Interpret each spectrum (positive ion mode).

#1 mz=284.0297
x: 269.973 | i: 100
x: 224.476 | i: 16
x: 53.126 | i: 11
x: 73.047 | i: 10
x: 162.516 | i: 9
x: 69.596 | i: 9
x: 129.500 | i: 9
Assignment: Reads as inorganic or metal-containing ion. This scan alone may not settle the call. (p = 0.78). Retention 11 s.

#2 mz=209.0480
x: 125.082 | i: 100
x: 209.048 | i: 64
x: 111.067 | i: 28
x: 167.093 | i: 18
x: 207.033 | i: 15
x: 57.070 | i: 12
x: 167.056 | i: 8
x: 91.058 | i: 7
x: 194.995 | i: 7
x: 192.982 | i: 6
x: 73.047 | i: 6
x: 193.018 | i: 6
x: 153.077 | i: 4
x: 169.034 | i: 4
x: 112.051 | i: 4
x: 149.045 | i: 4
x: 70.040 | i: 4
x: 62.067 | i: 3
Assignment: Reads as siloxane background ion. This scan alone may not settle the call. (p = 0.93). Retention 14 s.

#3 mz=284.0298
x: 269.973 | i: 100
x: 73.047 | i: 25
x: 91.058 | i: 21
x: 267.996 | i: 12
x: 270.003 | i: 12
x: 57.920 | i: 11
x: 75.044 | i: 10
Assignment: Reads as inorganic or metal-containing ion. This scan alone may not settle the call. (p = 0.78). Retention 17 s.

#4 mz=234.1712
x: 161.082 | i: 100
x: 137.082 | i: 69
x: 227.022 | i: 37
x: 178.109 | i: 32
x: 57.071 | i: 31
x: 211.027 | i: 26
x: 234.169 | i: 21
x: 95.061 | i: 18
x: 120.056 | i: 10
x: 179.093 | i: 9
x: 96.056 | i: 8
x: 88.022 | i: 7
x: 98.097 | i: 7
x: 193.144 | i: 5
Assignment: Likely formula C12H19N5 ([M+H]+, ion C12H20N5+). (p = 0.75). Retention 17 s.
Assigned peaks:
  57.071 C4H9+ loss of C8H11N5
  95.061 C5H7N2+ loss of C7H13N3
  96.056 C4H6N3+ loss of C8H14N2
  98.097 C6H12N+ loss of C6H8N4
  120.056 C6H6N3+ loss of C6H14N2
  137.082 C6H9N4+ loss of C6H11N
  161.082 C8H9N4+ loss of C4H11N
  178.109 C8H12N5+ loss of C4H8
  234.169 C12H20N5+ precursor

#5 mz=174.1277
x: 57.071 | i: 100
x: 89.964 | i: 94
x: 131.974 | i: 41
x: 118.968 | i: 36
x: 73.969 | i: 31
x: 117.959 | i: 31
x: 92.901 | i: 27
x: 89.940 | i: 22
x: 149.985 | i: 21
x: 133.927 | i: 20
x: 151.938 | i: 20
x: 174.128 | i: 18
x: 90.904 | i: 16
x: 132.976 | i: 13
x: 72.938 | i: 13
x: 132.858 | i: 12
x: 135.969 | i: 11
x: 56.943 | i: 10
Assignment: Best ion formula, uncertain: C12H16N+. Much of the strong signal is not assigned to this ion. Retention 17 s.

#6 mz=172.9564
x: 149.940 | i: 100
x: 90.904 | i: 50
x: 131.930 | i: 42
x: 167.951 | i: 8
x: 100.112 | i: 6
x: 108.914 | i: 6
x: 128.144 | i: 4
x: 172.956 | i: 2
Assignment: Reads as inorganic or metal-containing ion. (p = 0.80). Retention 20 s.

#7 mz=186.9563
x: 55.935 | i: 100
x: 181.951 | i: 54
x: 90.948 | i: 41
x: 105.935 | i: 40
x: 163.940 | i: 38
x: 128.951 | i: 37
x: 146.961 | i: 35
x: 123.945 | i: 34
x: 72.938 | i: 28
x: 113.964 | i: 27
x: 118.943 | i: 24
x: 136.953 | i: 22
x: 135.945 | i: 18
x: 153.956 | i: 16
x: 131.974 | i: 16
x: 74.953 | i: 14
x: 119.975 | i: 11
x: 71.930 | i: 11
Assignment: Reads as inorganic or metal-containing ion. (p = 0.80). Retention 20 s.

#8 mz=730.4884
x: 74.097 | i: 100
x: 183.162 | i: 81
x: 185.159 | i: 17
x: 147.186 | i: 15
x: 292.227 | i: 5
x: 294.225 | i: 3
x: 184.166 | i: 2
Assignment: By mass alone: 74.097 C4H12N+. Formula candidates: C42H68NO9+ (55% of fragment height). Retention 21 s.

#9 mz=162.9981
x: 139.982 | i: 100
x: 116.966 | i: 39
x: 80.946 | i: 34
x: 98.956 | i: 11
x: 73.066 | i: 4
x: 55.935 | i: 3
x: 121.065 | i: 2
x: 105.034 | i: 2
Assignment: Reads as inorganic or metal-containing ion. (p = 0.80). Retention 21 s.

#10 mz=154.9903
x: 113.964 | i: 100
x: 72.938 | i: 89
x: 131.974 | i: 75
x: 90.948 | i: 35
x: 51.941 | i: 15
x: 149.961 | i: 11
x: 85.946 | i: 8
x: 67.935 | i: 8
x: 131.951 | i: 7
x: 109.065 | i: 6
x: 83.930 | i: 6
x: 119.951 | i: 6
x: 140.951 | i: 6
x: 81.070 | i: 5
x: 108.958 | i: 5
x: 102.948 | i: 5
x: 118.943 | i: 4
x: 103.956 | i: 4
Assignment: Reads as inorganic or metal-containing ion. (p = 0.80). Retention 23 s.

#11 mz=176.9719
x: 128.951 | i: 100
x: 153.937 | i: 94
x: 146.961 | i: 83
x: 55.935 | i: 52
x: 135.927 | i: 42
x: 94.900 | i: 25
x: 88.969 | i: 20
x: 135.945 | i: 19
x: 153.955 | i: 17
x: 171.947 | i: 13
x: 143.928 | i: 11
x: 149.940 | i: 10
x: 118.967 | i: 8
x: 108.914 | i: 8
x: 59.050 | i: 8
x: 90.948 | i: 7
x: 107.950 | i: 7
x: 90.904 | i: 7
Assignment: Reads as inorganic or metal-containing ion. (p = 0.80). Retention 23 s.

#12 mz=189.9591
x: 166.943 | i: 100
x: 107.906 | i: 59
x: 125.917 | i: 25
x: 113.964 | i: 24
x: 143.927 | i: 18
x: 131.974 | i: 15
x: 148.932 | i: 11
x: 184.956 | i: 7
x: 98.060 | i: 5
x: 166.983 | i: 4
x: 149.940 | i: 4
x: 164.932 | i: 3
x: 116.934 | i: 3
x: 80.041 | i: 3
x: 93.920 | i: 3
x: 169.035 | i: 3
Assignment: Reads as inorganic or metal-containing ion. (p = 0.80). Retention 28 s.

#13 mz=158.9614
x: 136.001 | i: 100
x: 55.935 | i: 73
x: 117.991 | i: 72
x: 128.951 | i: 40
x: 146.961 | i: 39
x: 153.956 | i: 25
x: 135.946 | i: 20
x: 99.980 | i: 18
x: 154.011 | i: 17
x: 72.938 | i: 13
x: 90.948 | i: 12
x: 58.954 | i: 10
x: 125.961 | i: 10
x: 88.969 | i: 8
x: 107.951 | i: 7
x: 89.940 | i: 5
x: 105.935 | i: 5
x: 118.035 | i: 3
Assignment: Reads as inorganic or metal-containing ion. (p = 0.80). Retention 31 s.

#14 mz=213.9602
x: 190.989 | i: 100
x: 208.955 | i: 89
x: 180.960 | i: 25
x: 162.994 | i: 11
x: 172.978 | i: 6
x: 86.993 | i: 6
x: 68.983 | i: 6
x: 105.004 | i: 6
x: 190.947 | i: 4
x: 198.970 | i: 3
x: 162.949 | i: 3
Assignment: Reads as inorganic or metal-containing ion. (p = 0.80). Retention 31 s.

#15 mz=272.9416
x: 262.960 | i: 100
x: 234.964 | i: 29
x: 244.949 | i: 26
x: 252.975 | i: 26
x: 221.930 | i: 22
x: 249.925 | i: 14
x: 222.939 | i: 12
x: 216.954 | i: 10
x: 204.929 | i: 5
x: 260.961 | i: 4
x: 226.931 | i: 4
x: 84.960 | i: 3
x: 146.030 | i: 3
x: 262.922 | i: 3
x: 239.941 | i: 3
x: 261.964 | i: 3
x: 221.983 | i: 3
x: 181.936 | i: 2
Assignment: Reads as inorganic or metal-containing ion. (p = 0.80). Retention 32 s.

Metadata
Source given for the study: environmental samples
MS platform: Q Exactive
Setting: CTD cast seawater
Method: LC-MS/MS positive mode, Q Exactive
Material: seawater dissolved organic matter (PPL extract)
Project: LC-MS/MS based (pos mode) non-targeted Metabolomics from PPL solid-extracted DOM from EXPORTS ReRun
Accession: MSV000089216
